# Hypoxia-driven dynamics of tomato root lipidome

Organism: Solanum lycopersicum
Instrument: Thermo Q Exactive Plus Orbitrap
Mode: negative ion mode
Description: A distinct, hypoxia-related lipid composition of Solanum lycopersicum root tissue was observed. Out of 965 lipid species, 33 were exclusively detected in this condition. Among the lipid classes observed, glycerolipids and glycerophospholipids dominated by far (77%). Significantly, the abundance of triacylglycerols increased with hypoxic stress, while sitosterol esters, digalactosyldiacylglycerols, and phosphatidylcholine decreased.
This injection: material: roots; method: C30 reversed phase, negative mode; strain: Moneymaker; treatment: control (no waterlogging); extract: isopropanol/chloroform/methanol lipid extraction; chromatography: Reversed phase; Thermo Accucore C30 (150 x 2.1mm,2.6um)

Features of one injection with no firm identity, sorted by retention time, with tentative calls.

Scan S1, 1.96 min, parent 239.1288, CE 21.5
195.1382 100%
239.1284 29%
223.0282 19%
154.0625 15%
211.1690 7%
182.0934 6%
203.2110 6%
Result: Best ion formula, uncertain: C13H19O4-. A better scan would help confirm this. (p = 0.69).
Fragment ions: 154.0625 C8H10O3-•; 195.1382 C12H19O2- (loss of CO2); 239.1284 C13H19O4- (precursor)

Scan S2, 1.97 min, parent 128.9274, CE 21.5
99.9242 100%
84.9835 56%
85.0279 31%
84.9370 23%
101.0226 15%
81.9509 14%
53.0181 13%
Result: Reads as inorganic or metal-containing ion. (p = 0.80) The spectrum may be mixed.

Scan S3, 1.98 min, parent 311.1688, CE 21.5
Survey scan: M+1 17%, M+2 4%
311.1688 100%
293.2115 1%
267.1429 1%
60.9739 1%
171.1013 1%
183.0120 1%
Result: C17H27O3S-; most likely C17H28O3S as [M-H]-. No structure assigned.

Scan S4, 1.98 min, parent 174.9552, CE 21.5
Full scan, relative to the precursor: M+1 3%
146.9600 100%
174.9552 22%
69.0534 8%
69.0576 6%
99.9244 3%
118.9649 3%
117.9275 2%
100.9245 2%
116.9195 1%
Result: Reads as inorganic or metal-containing ion. A better scan would help confirm this. (p = 0.78)

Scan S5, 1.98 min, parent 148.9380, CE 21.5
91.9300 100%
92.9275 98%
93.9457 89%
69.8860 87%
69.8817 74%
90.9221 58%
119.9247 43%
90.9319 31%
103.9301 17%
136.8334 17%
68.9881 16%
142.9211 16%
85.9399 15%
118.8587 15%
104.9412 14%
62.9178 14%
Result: Reads as inorganic or metal-containing ion. (p = 0.80) The spectrum may be mixed.

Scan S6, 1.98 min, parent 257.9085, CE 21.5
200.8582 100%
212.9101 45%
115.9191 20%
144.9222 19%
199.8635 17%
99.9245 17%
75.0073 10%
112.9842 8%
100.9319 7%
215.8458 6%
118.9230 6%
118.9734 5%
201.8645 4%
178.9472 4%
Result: Reads as inorganic or metal-containing ion. (p = 0.80)

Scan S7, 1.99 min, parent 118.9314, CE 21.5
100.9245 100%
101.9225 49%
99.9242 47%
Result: Reads as inorganic or metal-containing ion. (p = 0.80) The spectrum may be mixed.

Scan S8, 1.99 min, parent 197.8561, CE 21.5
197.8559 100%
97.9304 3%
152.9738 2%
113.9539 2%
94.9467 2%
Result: Reads as inorganic or metal-containing ion. (p = 0.65)

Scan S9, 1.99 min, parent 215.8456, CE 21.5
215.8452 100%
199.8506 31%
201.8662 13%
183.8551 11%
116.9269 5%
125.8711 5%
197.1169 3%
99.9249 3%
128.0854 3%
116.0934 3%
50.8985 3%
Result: Reads as inorganic or metal-containing ion. (p = 0.80)

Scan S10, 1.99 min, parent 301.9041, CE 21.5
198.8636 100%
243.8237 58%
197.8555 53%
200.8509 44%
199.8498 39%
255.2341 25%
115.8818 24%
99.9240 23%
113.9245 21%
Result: Reads as inorganic or metal-containing ion. (p = 0.80)

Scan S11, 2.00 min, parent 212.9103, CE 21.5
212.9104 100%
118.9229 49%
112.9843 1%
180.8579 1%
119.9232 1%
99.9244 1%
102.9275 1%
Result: Reads as inorganic or metal-containing ion. (p = 0.80)

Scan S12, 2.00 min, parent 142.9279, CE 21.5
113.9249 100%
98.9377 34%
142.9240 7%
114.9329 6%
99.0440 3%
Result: Reads as inorganic or metal-containing ion. A better scan would help confirm this. (p = 0.78)

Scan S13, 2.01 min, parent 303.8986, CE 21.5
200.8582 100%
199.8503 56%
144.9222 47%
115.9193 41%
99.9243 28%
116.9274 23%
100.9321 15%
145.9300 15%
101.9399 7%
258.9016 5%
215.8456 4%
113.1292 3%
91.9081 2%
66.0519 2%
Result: Reads as inorganic or metal-containing ion. (p = 0.80)

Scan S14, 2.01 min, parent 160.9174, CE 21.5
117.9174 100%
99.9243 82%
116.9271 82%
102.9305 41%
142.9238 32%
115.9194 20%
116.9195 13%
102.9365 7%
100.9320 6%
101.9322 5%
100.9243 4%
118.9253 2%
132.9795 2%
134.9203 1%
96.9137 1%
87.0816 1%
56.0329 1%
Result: Reads as inorganic or metal-containing ion. (p = 0.80) The spectrum may be mixed.

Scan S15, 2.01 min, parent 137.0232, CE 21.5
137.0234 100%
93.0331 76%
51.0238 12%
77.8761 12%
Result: Reads as inorganic or metal-containing ion. A better scan would help confirm this. (p = 0.78) The spectrum may be mixed.

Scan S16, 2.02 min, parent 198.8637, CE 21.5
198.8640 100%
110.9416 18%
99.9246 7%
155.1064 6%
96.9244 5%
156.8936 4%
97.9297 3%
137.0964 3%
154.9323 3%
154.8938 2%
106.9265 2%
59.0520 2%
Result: Reads as inorganic or metal-containing ion. (p = 0.80)
